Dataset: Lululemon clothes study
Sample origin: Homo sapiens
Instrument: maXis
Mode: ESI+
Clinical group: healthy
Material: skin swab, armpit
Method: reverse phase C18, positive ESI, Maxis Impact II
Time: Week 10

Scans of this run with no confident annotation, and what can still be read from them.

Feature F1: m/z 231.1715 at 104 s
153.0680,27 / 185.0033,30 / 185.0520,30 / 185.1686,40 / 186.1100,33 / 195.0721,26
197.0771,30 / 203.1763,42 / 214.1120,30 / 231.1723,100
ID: Ion formula probably C11H23N2O3+. This scan alone may not settle the call.

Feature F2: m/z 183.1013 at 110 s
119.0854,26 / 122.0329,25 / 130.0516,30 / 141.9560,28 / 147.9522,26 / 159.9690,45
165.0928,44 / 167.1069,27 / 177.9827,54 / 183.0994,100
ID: Ion formula probably C10H15O3+. Some main peaks are unassigned, so the spectrum may be mixed.

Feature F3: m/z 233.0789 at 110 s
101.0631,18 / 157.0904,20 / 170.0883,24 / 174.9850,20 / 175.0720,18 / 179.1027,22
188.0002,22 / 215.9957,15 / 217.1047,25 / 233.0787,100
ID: Ion formula probably C11H14NaO4+. Another ion of the same compound would help confirm this.

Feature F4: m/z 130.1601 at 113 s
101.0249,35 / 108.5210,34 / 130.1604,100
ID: Ion formula probably C8H20N+. This scan alone may not settle the call.

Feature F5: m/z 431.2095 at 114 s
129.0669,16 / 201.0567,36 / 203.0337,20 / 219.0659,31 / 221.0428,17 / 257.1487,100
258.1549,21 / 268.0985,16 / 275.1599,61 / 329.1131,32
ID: No confident formula. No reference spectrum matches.

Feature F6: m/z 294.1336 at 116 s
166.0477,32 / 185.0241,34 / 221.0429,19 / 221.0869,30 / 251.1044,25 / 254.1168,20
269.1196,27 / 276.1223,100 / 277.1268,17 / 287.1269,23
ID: Ion formula probably C15H20NO5+. This scan alone may not settle the call. Some main peaks are unassigned, so the spectrum may be mixed.

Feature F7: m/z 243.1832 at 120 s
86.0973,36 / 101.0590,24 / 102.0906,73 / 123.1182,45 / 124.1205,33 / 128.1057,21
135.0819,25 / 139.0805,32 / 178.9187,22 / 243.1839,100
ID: Fragments with one fitting formula: 123.1182 C9H15+, 86.0973 C5H12N+. No confident formula. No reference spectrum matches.

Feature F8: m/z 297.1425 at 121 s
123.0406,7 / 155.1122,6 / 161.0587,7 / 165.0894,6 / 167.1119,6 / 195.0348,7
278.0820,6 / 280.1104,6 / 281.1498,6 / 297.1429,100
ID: Ion formula probably C12H22N2NaO5+. This scan alone may not settle the call.

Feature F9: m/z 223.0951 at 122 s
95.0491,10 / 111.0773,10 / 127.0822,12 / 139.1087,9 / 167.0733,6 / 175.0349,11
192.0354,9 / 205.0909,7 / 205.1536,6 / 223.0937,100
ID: Ion formula probably C10H16NaO4+. Another ion of the same compound would help confirm this.

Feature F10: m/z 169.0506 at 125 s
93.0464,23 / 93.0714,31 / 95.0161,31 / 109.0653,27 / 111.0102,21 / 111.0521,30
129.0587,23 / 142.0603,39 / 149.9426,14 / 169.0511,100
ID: Ion formula probably C8H9O4+. This scan alone may not settle the call.

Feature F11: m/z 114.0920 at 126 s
85.0651,8 [C5H9O+ (loss of CH3N)] / 95.0841,8 / 114.0922,100 [C6H12NO+ (precursor)]
ID: Ion formula C6H12NO+; adduct and structure open. This scan alone may not settle the call.

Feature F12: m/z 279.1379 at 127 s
116.0156,19 [C4H6NOS+] / 162.0226,98 [C5H8NO3S+] / 175.0323,16 / 225.0980,16 / 244.1033,24 / 262.1117,100 [C11H20NO4S+ (loss of NH3)]
262.9995,16 / 263.1161,58 / 264.1059,19 / 279.1359,100 [C11H23N2O4S+ (precursor)]
ID: Ion C11H23N2O4S+, likely [M+H]+ of C11H22N2O4S; structure open. Likely class: Carboxylic acids and derivatives. This scan alone may not settle the call.

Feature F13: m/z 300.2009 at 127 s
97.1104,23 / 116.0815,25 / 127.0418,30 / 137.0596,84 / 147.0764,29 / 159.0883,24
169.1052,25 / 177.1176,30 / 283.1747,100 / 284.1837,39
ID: Ion formula C12H30NO7+; adduct and structure open. This scan alone may not settle the call. Some main peaks are unassigned, so the spectrum may be mixed.

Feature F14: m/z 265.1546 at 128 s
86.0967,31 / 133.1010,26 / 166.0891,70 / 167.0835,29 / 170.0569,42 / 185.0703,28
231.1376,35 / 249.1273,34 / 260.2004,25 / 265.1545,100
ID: Ion formula probably C14H21N2O3+. This scan alone may not settle the call. Some main peaks are unassigned, so the spectrum may be mixed.

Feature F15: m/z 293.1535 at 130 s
97.1024,9 [C7H13+] / 115.1139,4 / 116.0165,4 / 162.0228,22 [C5H8NO3S+] / 163.0262,4 / 164.0158,4
179.0491,100 [C5H11N2O3S+] / 180.0527,8 / 181.0472,4 / 293.1536,21 [C12H25N2O4S+ (precursor)]
ID: Likely S-(1-hydroxy-3-methylhexan-3-yl)-cysteinylglycine, CCCC(C)(CCO)SCC(N)C(=O)NCC(=O)O or a close isomer (C12H24N2O4S, [M+H]+). Likely class: Carboxylic acids and derivatives.
Candidates for C12H24N2O4S [M+H]+, with the chance of each: S-(1-hydroxy-3-methylhexan-3-yl)-cysteinylglycine, CCCC(C)(CCO)SCC(N)C(=O)NCC(=O)O (0.71); none of these (0.29)

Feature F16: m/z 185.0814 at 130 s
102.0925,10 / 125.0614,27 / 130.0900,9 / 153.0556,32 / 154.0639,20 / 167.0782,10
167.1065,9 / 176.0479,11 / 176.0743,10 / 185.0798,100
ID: Ion formula probably C9H13O4+.

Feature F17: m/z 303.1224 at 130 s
124.1115,9 / 137.0602,100 [C8H9O2+] / 138.0372,8 / 138.0622,14 / 186.1368,8 / 241.0816,11
270.1425,9 / 273.1151,10 [C16H17O4+ (loss of CH2O)] / 285.0556,8 / 286.1748,9
ID: Ion formula probably C17H19O5+.

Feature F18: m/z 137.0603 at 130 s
91.0554,27 [C7H7+ (loss of CH2O2)] / 94.0401,15 / 102.9717,19 / 109.0922,27 / 120.9768,14 / 122.0361,18
137.0600,100 [C8H9O2+ (precursor)]
ID: Ion formula probably C8H9O2+.

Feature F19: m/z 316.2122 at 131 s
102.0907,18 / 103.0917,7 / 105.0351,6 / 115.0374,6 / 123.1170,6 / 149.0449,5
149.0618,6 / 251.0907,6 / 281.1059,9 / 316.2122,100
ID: Ion formula probably C16H30NO5+. This scan alone may not settle the call.

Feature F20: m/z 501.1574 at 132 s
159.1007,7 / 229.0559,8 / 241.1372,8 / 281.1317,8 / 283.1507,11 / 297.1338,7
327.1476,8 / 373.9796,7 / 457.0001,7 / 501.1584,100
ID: Ion formula C20H30NaO13+; adduct and structure open. Another ion of the same compound would help confirm this.

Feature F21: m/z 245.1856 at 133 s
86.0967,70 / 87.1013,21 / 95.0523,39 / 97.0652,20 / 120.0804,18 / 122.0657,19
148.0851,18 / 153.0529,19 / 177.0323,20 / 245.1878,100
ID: Ion formula C12H25N2O3+; adduct and structure open. This scan alone may not settle the call. Some main peaks are unassigned, so the spectrum may be mixed.

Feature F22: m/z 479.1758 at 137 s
115.0399,32 [C5H7O3+] / 185.0797,77 [C9H13O4+] / 194.0568,52 / 197.0831,54 [C10H13O4+] / 209.0809,87 [C11H13O4+] / 221.0784,35 [C12H13O4+]
227.0909,60 [C11H15O5+] / 251.0915,39 [C13H15O5+] / 281.1024,100 [C14H17O6+] / 299.1140,41 [C14H19O7+]
ID: Likely Kelampayoside A, COc1cc(OC2OC(COC3OCC(O)(CO)C3O)C(O)C(O)C2O)cc(OC)c1OC or a close isomer (C20H30O13, [M+H]+).
Candidates for C20H30O13 [M+H]+, with the chance of each: Kelampayoside A, COc1cc(OC2OC(COC3OCC(O)(CO)C3O)C(O)C(O)C2O)cc(OC)c1OC (0.23); COc1cc(OC2OC(COC3OCC(O)C(O)C3O)C(O)C(O)C2O)cc(OC)c1OC (0.03); none of these (0.74)

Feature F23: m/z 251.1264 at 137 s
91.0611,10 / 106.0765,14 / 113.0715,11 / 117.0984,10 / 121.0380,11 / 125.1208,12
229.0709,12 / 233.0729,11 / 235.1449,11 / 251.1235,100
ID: Ion formula probably C12H20NaO4+. This scan alone may not settle the call.

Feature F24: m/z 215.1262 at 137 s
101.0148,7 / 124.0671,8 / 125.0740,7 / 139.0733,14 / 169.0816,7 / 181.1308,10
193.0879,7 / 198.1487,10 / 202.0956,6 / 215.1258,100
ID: Ion formula probably C11H19O4+. This scan alone may not settle the call.

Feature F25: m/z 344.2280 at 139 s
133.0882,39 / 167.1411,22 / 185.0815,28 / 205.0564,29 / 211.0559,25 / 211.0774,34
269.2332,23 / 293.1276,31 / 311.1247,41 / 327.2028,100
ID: Ion formula C14H34NO8+; adduct and structure open. This scan alone may not settle the call. Some main peaks are unassigned, so the spectrum may be mixed.

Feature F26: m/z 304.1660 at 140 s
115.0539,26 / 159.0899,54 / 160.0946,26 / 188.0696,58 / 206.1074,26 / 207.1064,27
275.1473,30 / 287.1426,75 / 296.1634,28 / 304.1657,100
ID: Ion formula probably C16H22N3O3+.

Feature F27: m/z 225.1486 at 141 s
85.0291,33 [C4H5O2+] / 107.0881,28 / 121.1017,17 [C9H13+] / 123.1170,32 [C9H15+] / 159.0782,21 / 161.1344,16 [C12H17+ (loss of CH2O2 + H2O)]
171.1181,16 [C13H15+ (loss of 3 H2O)] / 207.1378,100 [C13H19O2+ (loss of H2O)] / 208.1407,24 / 209.1595,23
ID: Ion formula probably C13H21O3+.
Candidates for C13H20O3 [M+H]+, with the chance of each: CC(=O)C=CC12OC1(C)CC(O)CC2(C)C (0.12); CC(=O)CC(=O)C1=C(C)CC(O)CC1(C)C (0.05); CC1(O)CC2C3CC4CC2(CC4(C)O3)C1O (0.04); none of these (0.79)

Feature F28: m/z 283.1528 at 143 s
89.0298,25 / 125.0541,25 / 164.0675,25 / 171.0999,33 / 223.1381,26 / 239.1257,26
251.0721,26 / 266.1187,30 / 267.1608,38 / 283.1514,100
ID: Ion formula probably C15H23O5+. This scan alone may not settle the call. Some main peaks are unassigned, so the spectrum may be mixed.

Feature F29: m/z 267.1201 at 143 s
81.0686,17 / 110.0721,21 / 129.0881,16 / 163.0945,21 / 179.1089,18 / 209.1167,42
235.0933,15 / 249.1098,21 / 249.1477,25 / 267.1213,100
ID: Losses from the precursor: H2O to 249.1098, CH4O to 235.0933. No confident formula. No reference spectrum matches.

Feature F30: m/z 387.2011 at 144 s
85.0284,9 [C4H5O2+] / 95.0864,13 [C7H11+] / 123.0801,19 [C8H11O+] / 163.1125,9 [C11H15O+] / 189.1246,22 / 207.1387,100 [C13H19O2+]
208.1432,20 / 225.1511,10 [C13H21O3+] / 254.1530,11 / 323.2590,9
ID: Ion C19H31O8+, likely [M+H]+ of C19H30O8; structure open. Likely class: Fatty Acyls.
Candidates for C19H30O8 [M+H]+, with the chance of each: Citroside A, CC(=O)C=C=C1C(C)(C)CC(O)CC1(C)OC1OC(CO)C(O)C(O)C1O (0.09); Macarangioside D, CC(C=CC1C(CO)=CC(=O)CC1(C)C)OC1OC(CO)C(O)C(O)C1O (0.03); none of these (0.88)

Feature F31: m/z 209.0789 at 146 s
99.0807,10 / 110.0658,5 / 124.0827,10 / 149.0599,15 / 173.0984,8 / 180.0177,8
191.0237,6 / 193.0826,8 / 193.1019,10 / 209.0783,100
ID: Ion formula probably C9H14NaO4+. This scan alone may not settle the call.

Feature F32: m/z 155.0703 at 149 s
85.0653,100 [C5H9O+ (loss of C3H2O2)] / 92.0253,15 / 93.0348,17 [C6H5O+ (loss of C2H6O2)] / 95.0840,16 / 101.0269,19 / 109.0686,19
127.0762,66 [C7H11O2+ (loss of CO)] / 137.1286,18 / 145.0858,18 / 155.0696,43 [C8H11O3+ (precursor)]
ID: Ion C8H11O3+, likely [M+H]+ of C8H10O3; structure open.
Candidates for C8H10O3 [M+H]+, with the chance of each: 3-acetyl-3-methyl-4-methylideneoxolan-2-one, C=C1COC(=O)C1(C)C(C)=O (0.20); 3-but-1-enyloxolane-2,5-dione, CCC=CC1CC(=O)OC1=O (0.09); 3-but-1-en-2-yloxolane-2,5-dione, C=C(CC)C1CC(=O)OC1=O (0.07); none of these (0.64)

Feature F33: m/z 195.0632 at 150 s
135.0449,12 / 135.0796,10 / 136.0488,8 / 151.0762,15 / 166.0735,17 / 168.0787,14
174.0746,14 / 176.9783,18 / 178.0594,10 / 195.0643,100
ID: Ion formula C8H12NaO4+; adduct and structure open. Another ion of the same compound would help confirm this.

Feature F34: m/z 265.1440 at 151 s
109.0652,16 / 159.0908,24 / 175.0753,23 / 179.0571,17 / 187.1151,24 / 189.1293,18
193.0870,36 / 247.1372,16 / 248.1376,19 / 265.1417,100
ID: Ion formula probably C15H21O4+.
